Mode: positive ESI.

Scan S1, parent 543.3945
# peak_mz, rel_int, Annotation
270.1842, 269, C18H24NO+
271.1875, 73, 
272.1998, 999, C18H26NO+
273.2033, 190, 
274.2061, 21, 
Tentative composition C36H51N2O2+. Estimated probability 0.82. tR 374 s.

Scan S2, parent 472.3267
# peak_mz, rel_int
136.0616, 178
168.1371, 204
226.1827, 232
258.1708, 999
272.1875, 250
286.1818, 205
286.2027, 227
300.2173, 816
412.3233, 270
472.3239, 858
No confident formula. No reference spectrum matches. tR 376 s.

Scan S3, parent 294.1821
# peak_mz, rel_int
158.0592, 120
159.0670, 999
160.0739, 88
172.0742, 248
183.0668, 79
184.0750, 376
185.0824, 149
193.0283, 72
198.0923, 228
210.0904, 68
Formula candidates: C20H24NO+ 0.26. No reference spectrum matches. tR 378 s.

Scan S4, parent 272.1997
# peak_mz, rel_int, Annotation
130.0648, 5, 
159.0673, 282, C10H9NO+•
160.0714, 43, 
172.0747, 116, C11H10NO+ (loss of C7H16)
173.0806, 30, 
184.0749, 26, 
185.0800, 36, 
186.0878, 22, 
270.1843, 12, 
272.1997, 999, C18H26NO+ precursor
Likely 2-Nonylquinolin-4(1h)-One, CCCCCCCCCc1cc(=O)c2ccccc2[nH]1 or a close isomer (C18H25NO, [M+H]+). Class: Quinolines and derivatives. Estimated probability 0.83. tR 380 s.
Chance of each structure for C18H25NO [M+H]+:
  2-Nonylquinolin-4(1h)-One, CCCCCCCCCc1cc(=O)c2ccccc2[nH]1 (0.33)
  3-methyl-2-octyl-1H-quinolin-4-one, CCCCCCCCc1[nH]c2ccccc2c(=O)c1C (0.04)
  something else (0.63)

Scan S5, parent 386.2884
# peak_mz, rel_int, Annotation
86.0598, 311, C4H8NO+
104.0705, 624, C4H10NO2+
128.1427, 319, C8H18N+
140.1453, 303, 
166.1221, 386, C10H16NO+
172.1305, 399, 
184.1348, 394, 
214.1792, 516, C12H24NO2+ (loss of C9H16O3)
258.1690, 775, C13H24NO4+ (loss of C8H16O)
386.2887, 999, C21H40NO5+ precursor
Tentative composition C21H40NO5+. Estimated probability 0.57. tR 381 s.
Chance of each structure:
  Carboprost, CCCCCC(C)(O)C=CC1C(O)CC(O)C1CC=CCCCC(=O)O as [M+NH4]+ (0.07)
  O=C(O)CCCCCCCCCCCCCCCC(=O)NCCCC(=O)O as [M+H]+ (in silico) (0.05)
  something else (0.88)

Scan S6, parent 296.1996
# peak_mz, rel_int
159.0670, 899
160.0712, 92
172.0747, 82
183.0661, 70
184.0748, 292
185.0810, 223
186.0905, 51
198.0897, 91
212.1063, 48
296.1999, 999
Formula candidates: C20H26NO+ 0.85. The first would be C20H25NO as [M+H]+. Under C20H26NO+: peaks explained: 212.1063 C14H14NO+, 198.0897 C13H12NO+, 186.0905 C12H12NO+, 184.0748 C12H10NO+, 172.0747 C11H10NO+. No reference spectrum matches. tR 382 s.

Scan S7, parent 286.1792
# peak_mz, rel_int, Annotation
146.0604, 242, C9H8NO+ (loss of C9H16O)
147.0664, 109, 
159.0670, 287, C10H9NO+•
174.0528, 126, 
175.0620, 531, C10H9NO2+•
186.0914, 86, C12H12NO+ (loss of C6H12O)
188.0693, 226, C11H10NO2+ (loss of C7H14)
189.0774, 76, C11H11NO2+•
268.0957, 131, 
286.1793, 999, C18H24NO2+ precursor
Tentatively 1-hydroxy-2-(non-1-en-1-yl)quinolin-4-one, CCCCCCCC=Cc1cc(=O)c2ccccc2n1O (C18H23NO2, [M+H]+). Class: Quinolines and derivatives. Estimated probability 0.56. tR 384 s.
Chance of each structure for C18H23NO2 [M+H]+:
  1-hydroxy-2-(non-1-en-1-yl)quinolin-4-one, CCCCCCCC=Cc1cc(=O)c2ccccc2n1O (0.56)
  CCCCCC=CCc1c(C)c(O)c2ccccc2[n+]1[O-] (0.13)
  something else (0.31)

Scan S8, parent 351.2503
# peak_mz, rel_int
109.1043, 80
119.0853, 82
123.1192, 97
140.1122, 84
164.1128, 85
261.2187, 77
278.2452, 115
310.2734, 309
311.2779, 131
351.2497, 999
Fragments with one fitting formula: 119.0853 C9H11+. No confident formula. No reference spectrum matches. tR 386 s.

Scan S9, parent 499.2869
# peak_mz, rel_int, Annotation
169.0477, 65, 
183.0981, 209, C8H16NaO3+
184.0719, 92, C9H12O4+•
187.0602, 105, C8H11O5+
211.1283, 145, C10H20NaO3+
329.1584, 236, 
353.2294, 346, C18H34NaO5+ (loss of C6H10O4)
354.2348, 126, 
357.1894, 165, 
499.2875, 999, C24H44NaO9+ precursor
Tentatively CCCCCCCC(CC(=O)O)OC(=O)CC(CCCCC)OC1OC(C)C(O)C(O)C1O or a related isomer (C24H44O9, [M+Na]+). Class: Fatty Acyls. Estimated probability 0.52. tR 388 s.
Chance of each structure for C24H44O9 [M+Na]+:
  CCCCCCCC(CC(=O)O)OC(=O)CC(CCCCC)OC1OC(C)C(O)C(O)C1O (0.14)
  CCCCCCCC(CC(=O)OC(CCCCC)CC(=O)O)OC1OC(C)C(O)C(O)C1O (in silico) (0.05)
  something else (0.81)

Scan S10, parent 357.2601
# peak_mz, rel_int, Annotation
95.0850, 16, C7H11+
106.0859, 14, 
111.0818, 14, 
135.1158, 59, C10H15+
153.1267, 63, C10H17O+
171.1384, 12, C10H19O2+ (loss of C10H18O3)
184.0725, 15, C9H12O4+•
296.2940, 21, 
324.3646, 27, 
357.2601, 999, C20H37O5+ precursor
Tentative composition C20H37O5+. This scan alone may not settle the call. Estimated probability 0.71. tR 395 s.

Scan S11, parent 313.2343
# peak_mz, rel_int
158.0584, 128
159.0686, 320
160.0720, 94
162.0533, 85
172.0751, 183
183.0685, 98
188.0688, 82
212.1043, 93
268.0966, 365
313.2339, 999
No confident formula. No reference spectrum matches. tR 395 s.

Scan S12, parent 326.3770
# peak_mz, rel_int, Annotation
184.2050, 18, C12H26N+ (loss of C10H22)
186.2204, 188, C12H28N+ (loss of C10H20)
187.2243, 23, 
326.3772, 999, C22H48N+ precursor
Likely Didecyl-dimethylammonium, CCCCCCCCCC[N+](C)(C)CCCCCCCCCC or a close isomer (C22H48N, [M]+). Estimated probability 0.81. tR 397 s.
Chance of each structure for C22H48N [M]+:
  Didecyl-dimethylammonium, CCCCCCCCCC[N+](C)(C)CCCCCCCCCC (0.81)
  something else (0.19)

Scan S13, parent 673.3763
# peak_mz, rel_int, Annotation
211.1298, 55, C10H20NaO3+
315.1040, 210, 
316.1092, 21, 
381.2599, 282, 
382.2643, 81, 
503.2468, 107, 
504.2491, 35, 
527.3188, 110, 
528.3195, 35, 
673.3754, 999, C32H58NaO13+ precursor
Tentatively Rha-Rha-C10-C10, CCCCCCCC(CC(=O)O)OC(=O)CC(CCCCCCC)OC1OC(C)C(O)C(O)C1OC1OC(C)C(O)C(O)C1O or a related isomer (C32H58O13, [M+Na]+). Estimated probability 0.67. tR 397 s.
Chance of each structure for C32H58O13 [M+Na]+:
  Rha-Rha-C10-C10, CCCCCCCC(CC(=O)O)OC(=O)CC(CCCCCCC)OC1OC(C)C(O)C(O)C1OC1OC(C)C(O)C(O)C1O (0.67)
  CCCCCCCC(CC(=O)O)OC(=O)CC(CCCCCCC)OC1OC(C)C(O)C(OC2OC(C)C(O)C(O)C2O)C1O (0.06)
  CCCCCCCC(CC(=O)O)OC(=O)CC(CCCCCCC)OC1(OC2OC(C)C(O)C(O)C2O)COC(C)C(O)C1O (0.05)
  CCCCCC(C)C(CC(=O)O)OC(=O)CC(OC1OC(C)C(O)C(O)C1OC1OC(C)C(O)C(O)C1O)C(C)CCCCC (0.04)
  something else (0.18)

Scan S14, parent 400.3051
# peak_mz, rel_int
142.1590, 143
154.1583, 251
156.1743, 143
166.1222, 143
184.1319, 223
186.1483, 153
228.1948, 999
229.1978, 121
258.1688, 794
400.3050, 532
Formula candidates: C22H42NO5+ 0.69. Under C22H42NO5+: assigned ions: 258.1688 C13H24NO4+, 228.1948 C13H26NO2+, 186.1483 C10H20NO2+, 184.1319 C10H18NO2+, 166.1222 C10H16NO+, 156.1743 C10H22N+, 154.1583 C10H20N+, 142.1590 C9H20N+. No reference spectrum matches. tR 406 s.

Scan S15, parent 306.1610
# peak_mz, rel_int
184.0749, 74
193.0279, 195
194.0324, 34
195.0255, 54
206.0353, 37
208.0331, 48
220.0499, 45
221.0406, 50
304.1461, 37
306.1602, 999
Formula candidates: C16H21FN3O2+ 0.87. The first would be C16H20FN3O2 as [M+H]+. Under C16H21FN3O2+: fragments: 220.0499 C10H7FN3O2+, 206.0353 C9H5FN3O2+. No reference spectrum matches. tR 408 s.

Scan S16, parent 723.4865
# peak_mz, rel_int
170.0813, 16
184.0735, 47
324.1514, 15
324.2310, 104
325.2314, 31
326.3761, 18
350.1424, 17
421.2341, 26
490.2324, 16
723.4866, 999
No confident formula. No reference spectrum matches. tR 412 s.

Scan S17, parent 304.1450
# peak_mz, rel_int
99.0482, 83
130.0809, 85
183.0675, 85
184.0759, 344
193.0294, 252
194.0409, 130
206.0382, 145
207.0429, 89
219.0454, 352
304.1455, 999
No confident formula. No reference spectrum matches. tR 414 s.

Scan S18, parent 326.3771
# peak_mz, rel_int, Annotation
184.2050, 19, C12H26N+ (loss of C10H22)
186.2205, 204, C12H28N+ (loss of C10H20)
187.2241, 25, 
326.3769, 999, C22H48N+ precursor
Likely Didecyl-dimethylammonium, CCCCCCCCCC[N+](C)(C)CCCCCCCCCC or a close isomer (C22H48N, [M]+). Class: Organonitrogen compounds. Estimated probability 0.81. tR 418 s.
Chance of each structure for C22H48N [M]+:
  Didecyl-dimethylammonium, CCCCCCCCCC[N+](C)(C)CCCCCCCCCC (0.81)
  something else (0.19)

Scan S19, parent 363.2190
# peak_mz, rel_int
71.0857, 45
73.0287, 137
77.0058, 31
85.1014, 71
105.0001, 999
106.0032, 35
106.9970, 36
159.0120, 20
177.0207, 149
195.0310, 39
Fragments with one fitting formula: 85.1014 C6H13+, 73.0287 C3H5O2+. Formula candidates: C18H35O5S+ 0.25. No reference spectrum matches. tR 418 s.

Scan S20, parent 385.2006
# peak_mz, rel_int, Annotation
95.0854, 115, C7H11+
104.0711, 148, 
135.1163, 178, C10H15+
137.1313, 150, C10H17+
144.9922, 532, C3H6NaO3S+
155.1417, 136, C10H19O+
200.1659, 164, 
313.1795, 999, C15H30NaO3S+ (loss of C3H4O2)
314.1829, 106, 
385.2051, 308, C18H34NaO5S+ precursor
Tentative composition C18H34NaO5S+. This scan alone may not settle the call. Estimated probability 0.69. tR 419 s.

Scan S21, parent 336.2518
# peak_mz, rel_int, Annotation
58.0645, 86, C3H8N+
83.0501, 52, 
86.0596, 999, C4H8NO+
87.0643, 56, 
137.0614, 57, 
161.0968, 62, 
196.1328, 251, C11H18NO2+ (loss of C9H16O)
224.1261, 189, C12H18NO3+ (loss of C8H16)
261.1685, 74, 
308.2607, 161, 
Ion C20H34NO3+, likely [M+H]+ of C20H33NO3; structure open. This scan alone may not settle the call. Estimated probability 0.75. tR 420 s.

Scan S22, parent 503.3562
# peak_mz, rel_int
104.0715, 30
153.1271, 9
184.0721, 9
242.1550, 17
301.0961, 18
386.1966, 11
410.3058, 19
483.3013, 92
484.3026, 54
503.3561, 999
No confident formula. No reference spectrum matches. tR 423 s.

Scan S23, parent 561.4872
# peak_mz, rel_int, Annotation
111.1174, 72, C8H15+
123.1174, 107, C9H15+
283.2255, 84, C17H31O3+
307.2634, 127, C20H35O2+
419.3857, 67, C28H51O2+ (loss of C8H14O2)
449.3646, 83, 
525.4694, 75, 
543.4759, 152, C36H63O3+ (loss of H2O)
544.4750, 76, 
561.4882, 999, C36H65O4+ precursor
Tentative composition C36H65O4+. Estimated probability 0.81. tR 426 s.

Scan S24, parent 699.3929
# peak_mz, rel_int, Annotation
184.0723, 56, C9H12O4+•
211.1305, 40, 
315.1038, 230, C12H20NaO8+
316.1092, 36, 
407.2762, 250, 
408.2791, 54, 
503.2460, 100, 
553.3345, 145, 
554.3409, 54, 
699.3933, 999, C34H60NaO13+ precursor
Ion C34H60NaO13+, likely [M+Na]+ of C34H60O13; structure open. Class: Fatty Acyls. Estimated probability 0.99. tR 428 s.
Chance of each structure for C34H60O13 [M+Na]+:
  CCCCCCCC=CC(CC(=O)O)OC(=O)CC(CCCCCCC)OC1OC(C)C(O)C(O)C1OC1OC(C)C(O)C(O)C1O (in silico) (0.12)
  something else (0.88)

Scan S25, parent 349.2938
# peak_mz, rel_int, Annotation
72.0454, 88, 
83.0889, 103, 
85.1016, 170, C6H13+
89.0602, 999, 
100.0758, 664, 
133.0642, 85, 
133.0860, 459, 
134.0887, 87, 
258.1700, 167, 
268.1674, 81, 
Ion C19H41O5+, likely [M+H]+ of C19H40O5; structure open. Estimated probability 0.78. tR 428 s.

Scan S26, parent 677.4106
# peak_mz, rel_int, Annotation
129.0544, 552, C6H9O3+
137.1318, 657, C10H17+
147.0650, 751, C6H11O4+
153.1275, 789, C10H17O+
161.1321, 453, C12H17+
171.1378, 808, C10H19O2+
179.1427, 478, C12H19O+
239.0911, 583, C12H15O5+
275.1129, 405, C12H19O7+
293.1223, 999, C12H21O8+
Ion C34H61O13+, likely [M+H]+ of C34H60O13; structure open. Class: Fatty Acyls. Estimated probability 0.80. tR 428 s.
Chance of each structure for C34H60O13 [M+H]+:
  CCCCCCCC=CC(CC(=O)O)OC(=O)CC(CCCCCCC)OC1OC(C)C(O)C(O)C1OC1OC(C)C(O)C(O)C1O (in silico) (0.10)
  CCCCCC=CCCC(CC(=O)OC(CCCCCCC)CC(=O)O)OC1OC(C)C(O)C(O)C1OC1OC(C)C(O)C(O)C1O (0.03)
  something else (0.87)

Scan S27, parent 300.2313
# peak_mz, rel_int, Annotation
159.0675, 142, C10H9NO+•
160.0732, 23, 
172.0752, 78, C11H10NO+ (loss of C9H20)
173.0806, 20, 
184.0741, 28, 
185.0798, 33, 
186.0894, 23, C12H12NO+ (loss of C8H18)
187.0939, 7, 
298.2159, 46, 
300.2314, 999, C20H30NO+ precursor
Tentatively 2-Undecyl-4(1H)-quinolinone, CCCCCCCCCCCc1cc(=O)c2ccccc2[nH]1 or a related isomer (C20H29NO, [M+H]+). Class: Quinolines and derivatives. Estimated probability 0.68. tR 429 s.
Chance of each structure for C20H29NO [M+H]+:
  2-Undecyl-4(1H)-quinolinone, CCCCCCCCCCCc1cc(=O)c2ccccc2[nH]1 (0.68)
  something else (0.32)

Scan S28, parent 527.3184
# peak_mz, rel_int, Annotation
169.0468, 42, C6H10NaO4+
187.0565, 45, C6H12NaO5+
211.1293, 314, C10H20NaO3+
212.1331, 29, 
247.2037, 25, 
357.1872, 252, 
358.1906, 59, 
381.2605, 295, C20H38NaO5+ (loss of C6H10O4)
382.2644, 67, 
527.3187, 999, C26H48NaO9+ precursor
Likely Rha-C10-C10, CCCCCCCC(CC(=O)O)OC(=O)CC(CCCCCCC)OC1OC(C)C(O)C(O)C1O or a close isomer (C26H48O9, [M+Na]+). Class: Fatty Acyls. Estimated probability 0.81. tR 434 s.
Chance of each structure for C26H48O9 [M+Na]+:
  Rha-C10-C10, CCCCCCCC(CC(=O)O)OC(=O)CC(CCCCCCC)OC1OC(C)C(O)C(O)C1O (0.81)
  something else (0.19)

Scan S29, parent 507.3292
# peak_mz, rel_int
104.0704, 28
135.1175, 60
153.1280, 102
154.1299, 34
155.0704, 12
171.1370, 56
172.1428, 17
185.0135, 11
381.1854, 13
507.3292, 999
Fragments with one fitting formula: 155.0704 C8H11O3+, 153.1280 C10H17O+, 135.1175 C10H15+, 104.0704 C4H10NO2+. No confident formula. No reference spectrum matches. tR 439 s.

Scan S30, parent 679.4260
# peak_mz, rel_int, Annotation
129.0545, 624, C6H9O3+
147.0648, 781, C6H11O4+
153.1269, 960, C10H17O+
163.1477, 405, C12H19+
171.1370, 903, C10H19O2+
181.1578, 812, C12H21O+
199.1679, 828, C12H23O2+
239.0901, 875, C12H15O5+
275.1116, 665, C12H19O7+
293.1223, 999, C12H21O8+
Tentatively CCCCCCCCCC(CC(=O)OC(CCCCCCC)CC(=O)O)OC1OC(C)C(O)C(O)C1OC1OC(C)C(O)C(O)C1O or a related isomer (C34H62O13, [M+H]+). Class: Fatty Acyls. Estimated probability 0.52. tR 445 s.
Chance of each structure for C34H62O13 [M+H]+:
  CCCCCCCCCC(CC(=O)OC(CCCCCCC)CC(=O)O)OC1OC(C)C(O)C(O)C1OC1OC(C)C(O)C(O)C1O (0.18)
  CCCCCCCCCC(CC(=O)O)OC(=O)CC(CCCCCCC)OC1OC(C)C(O)C(O)C1OC1OC(C)C(O)C(O)C1O (0.14)
  something else (0.68)

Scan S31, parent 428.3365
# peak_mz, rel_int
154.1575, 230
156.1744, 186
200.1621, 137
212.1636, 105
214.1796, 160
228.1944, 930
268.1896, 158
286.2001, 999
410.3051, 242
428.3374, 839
Formula candidates: C24H46NO5+ 0.56. Under C24H46NO5+: peaks explained: 286.2001 C15H28NO4+, 268.1896 C15H26NO3+, 228.1944 C13H26NO2+, 214.1796 C12H24NO2+, 212.1636 C12H22NO2+, 156.1744 C10H22N+, 154.1575 C10H20N+. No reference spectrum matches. tR 446 s.

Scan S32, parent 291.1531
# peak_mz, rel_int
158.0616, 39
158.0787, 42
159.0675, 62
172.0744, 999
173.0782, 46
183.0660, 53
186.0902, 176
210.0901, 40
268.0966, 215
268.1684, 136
Probably not a sample metabolite as such: calcium adduct ion, CaC12H29NO2S+. Estimated probability 0.52. tR 450 s.

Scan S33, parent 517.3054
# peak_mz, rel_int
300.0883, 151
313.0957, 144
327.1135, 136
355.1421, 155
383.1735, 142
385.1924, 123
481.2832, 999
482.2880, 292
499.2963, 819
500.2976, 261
Precursor loses H2O to 499.2963, 2 H2O to 481.2832. No confident formula. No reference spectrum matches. tR 451 s.

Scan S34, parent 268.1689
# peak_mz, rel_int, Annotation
158.0588, 114, C10H8NO+ (loss of C8H14)
159.0678, 355, C10H9NO+•
171.0661, 127, C11H9NO+•
183.0672, 308, C12H9NO+•
184.0740, 127, C12H10NO+ (loss of C6H12)
196.0747, 239, C13H10NO+ (loss of C5H12)
197.0801, 193, 
210.0900, 639, C14H12NO+ (loss of C4H10)
211.0972, 140, C14H13NO+•
268.1688, 999, C18H22NO+ precursor
Ion C18H22NO+, likely [M+H]+ of C18H21NO; structure open. Class: Quinolines and derivatives. Estimated probability 0.84. tR 453 s.
Chance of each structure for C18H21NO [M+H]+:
  CCCCCC=CC=Cc1cc(=O)c2ccccc2[nH]1 (in silico) (0.11)
  CCCCC=C1CC1c1[nH]c2ccccc2c(=O)c1C (0.05)
  something else (0.84)

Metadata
Organism or sample type: Pseudomonas aeruginosa
MS platform: impact
This injection: time: 72 h; setting: static 24-well plate, 37 C; medium: Soothill artificial sputum medium; porcine gastric mucin % w/v: 0.5; strain: PAO1
Project: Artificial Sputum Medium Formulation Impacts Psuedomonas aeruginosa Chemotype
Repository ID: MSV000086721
